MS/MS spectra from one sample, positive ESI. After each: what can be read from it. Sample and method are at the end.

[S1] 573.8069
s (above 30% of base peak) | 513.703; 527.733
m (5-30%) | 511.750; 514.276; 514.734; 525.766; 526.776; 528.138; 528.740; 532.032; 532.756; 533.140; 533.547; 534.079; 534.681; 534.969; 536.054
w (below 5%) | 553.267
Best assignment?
Reads as inorganic or metal-containing ion. RT 18.7 min.

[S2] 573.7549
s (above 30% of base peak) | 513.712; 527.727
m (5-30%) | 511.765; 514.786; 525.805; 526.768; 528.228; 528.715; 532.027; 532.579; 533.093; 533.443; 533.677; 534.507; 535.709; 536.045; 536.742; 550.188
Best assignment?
Reads as inorganic or metal-containing ion. RT 18.8 min.

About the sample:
Sample origin: Fungi
Acquired on: amaZon X
Preparation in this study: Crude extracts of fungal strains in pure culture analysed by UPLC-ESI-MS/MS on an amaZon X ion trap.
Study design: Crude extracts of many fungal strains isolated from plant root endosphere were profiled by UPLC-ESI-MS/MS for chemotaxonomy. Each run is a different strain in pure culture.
Setting: root endosphere isolate
Material: crude extract of pure fungal culture
Method: UPLC-ESI-MS/MS, amaZon X
Study: Metabolomics-based chemotaxonomy of root endophytic fungi - UPLC-ESI-MS/MS dataset
